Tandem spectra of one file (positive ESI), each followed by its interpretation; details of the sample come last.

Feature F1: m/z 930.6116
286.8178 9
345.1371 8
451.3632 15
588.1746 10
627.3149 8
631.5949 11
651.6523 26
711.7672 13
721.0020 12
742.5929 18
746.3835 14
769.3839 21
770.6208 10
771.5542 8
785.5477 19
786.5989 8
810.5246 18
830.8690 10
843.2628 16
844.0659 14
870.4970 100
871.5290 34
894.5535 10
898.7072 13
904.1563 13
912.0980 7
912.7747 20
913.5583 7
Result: Tentative composition C49H89NO13P+. RT = 17.5 min

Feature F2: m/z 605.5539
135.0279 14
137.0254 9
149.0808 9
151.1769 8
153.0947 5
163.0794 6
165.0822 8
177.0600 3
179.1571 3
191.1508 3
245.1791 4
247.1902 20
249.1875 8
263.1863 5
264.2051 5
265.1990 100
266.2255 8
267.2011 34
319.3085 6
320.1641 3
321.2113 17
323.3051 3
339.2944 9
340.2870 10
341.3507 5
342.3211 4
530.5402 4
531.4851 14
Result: Tentative composition C39H73O4+. Much of the strong signal is not assigned to this ion. RT = 17.6 min

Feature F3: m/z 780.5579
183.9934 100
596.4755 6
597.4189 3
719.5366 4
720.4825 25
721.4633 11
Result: Tentative composition C44H79NO8P+. Class: Glycerophospholipids. Confidence 0.78. RT = 17.7 min.
Assigned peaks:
m/z 183.9934 C7H5O4P+•

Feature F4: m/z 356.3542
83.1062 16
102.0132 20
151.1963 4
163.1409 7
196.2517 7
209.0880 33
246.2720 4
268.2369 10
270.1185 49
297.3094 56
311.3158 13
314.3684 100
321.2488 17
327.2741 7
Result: Tentative composition C22H46NO2+. Much of the strong signal is not assigned to this ion. RT = 17.7 min

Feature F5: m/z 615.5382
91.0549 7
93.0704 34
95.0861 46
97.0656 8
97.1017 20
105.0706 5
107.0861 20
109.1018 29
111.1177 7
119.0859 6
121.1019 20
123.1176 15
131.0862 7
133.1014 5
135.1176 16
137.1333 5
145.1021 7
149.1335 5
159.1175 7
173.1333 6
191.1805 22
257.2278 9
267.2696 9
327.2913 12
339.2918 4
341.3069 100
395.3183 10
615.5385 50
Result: Tentative composition C40H71O4+. Class: Glycerolipids. Confidence 0.87. RT = 17.8 min.
Assigned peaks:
m/z 91.0549 C7H7+
m/z 93.0704 C7H9+
m/z 95.0861 C7H11+
m/z 97.0656 C6H9O+
m/z 97.1017 C7H13+
m/z 105.0706 C8H9+
m/z 107.0861 C8H11+
m/z 109.1018 C8H13+
m/z 111.1177 C8H15+
m/z 119.0859 C9H11+
m/z 121.1019 C9H13+
m/z 123.1176 C9H15+
m/z 131.0862 C10H11+
m/z 133.1014 C10H13+
m/z 135.1176 C10H15+
m/z 137.1333 C10H17+
m/z 145.1021 C11H13+
m/z 149.1335 C11H17+
m/z 159.1175 C12H15+
m/z 173.1333 C13H17+
m/z 191.1805 C14H23+
m/z 257.2278 C19H29+
m/z 267.2696 C18H35O+
m/z 327.2913 C20H39O3+
m/z 341.3069 C21H41O3+
m/z 395.3183 C24H43O4+
m/z 615.5385 precursor

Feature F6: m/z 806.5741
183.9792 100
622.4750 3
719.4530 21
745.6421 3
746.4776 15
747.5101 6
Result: Tentative composition C46H81NO8P+. This scan alone may not settle the call. RT = 17.8 min

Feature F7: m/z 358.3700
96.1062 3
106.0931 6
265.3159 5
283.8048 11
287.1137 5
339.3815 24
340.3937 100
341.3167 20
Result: Tentative composition C22H48NO2+. RT = 17.9 min

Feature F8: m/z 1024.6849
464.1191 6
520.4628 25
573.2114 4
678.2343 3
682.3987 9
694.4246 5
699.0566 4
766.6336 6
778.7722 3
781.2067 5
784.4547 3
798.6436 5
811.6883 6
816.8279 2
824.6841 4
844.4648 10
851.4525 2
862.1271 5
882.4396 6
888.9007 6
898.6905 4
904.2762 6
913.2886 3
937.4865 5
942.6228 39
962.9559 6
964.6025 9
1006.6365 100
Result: Tentative composition C52H98NO18+. This scan alone may not settle the call. RT = 17.9 min

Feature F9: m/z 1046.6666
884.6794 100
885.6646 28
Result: Tentative composition C52H97NNaO18+. This ion alone may not settle the call. RT = 18.0 min

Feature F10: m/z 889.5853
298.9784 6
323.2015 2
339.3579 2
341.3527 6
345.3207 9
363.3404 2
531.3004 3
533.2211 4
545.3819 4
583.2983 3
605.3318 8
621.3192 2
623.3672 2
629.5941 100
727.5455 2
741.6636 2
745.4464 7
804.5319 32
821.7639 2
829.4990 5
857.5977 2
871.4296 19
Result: Tentative composition C47H86O13P+. This scan alone may not settle the call. RT = 18.0 min

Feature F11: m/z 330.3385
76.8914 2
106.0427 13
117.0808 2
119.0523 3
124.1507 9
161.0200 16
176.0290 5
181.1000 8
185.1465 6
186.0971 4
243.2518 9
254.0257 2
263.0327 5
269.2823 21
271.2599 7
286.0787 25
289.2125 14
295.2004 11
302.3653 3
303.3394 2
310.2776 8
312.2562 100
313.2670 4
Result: Tentative composition C20H44NO2+. Much of the strong signal is not assigned to this ion. RT = 18.0 min

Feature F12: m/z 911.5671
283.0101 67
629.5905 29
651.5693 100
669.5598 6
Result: Tentative composition C47H85NaO13P+. This scan alone may not settle the call. RT = 18.1 min

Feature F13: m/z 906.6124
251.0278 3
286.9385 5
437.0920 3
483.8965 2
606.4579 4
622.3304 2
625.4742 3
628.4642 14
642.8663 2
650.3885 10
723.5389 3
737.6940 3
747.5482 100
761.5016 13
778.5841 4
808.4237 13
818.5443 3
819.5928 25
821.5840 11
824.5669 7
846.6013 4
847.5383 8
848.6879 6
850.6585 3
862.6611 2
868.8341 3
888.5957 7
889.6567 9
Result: Tentative composition C47H89NO13P+. This scan alone may not settle the call. RT = 18.2 min

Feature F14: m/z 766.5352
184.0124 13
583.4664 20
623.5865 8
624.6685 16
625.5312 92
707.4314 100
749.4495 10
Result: Tentative composition C43H75NO8P+. What was isolated is the M+2 isotope of that ion. RT = 18.3 min

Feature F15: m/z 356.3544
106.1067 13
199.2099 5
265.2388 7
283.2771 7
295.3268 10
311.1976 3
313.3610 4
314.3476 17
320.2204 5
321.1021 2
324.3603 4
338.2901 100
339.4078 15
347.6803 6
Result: Tentative composition C22H46NO2+. Much of the strong signal is not assigned to this ion. RT = 18.4 min

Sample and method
Species: Homo sapiens
Acquired on: LTQ Orbitrap Velos
Strain: HEK293T
Treatment: viral protein NSP5 plasmid
Material: cells
Time: 48 h
Study: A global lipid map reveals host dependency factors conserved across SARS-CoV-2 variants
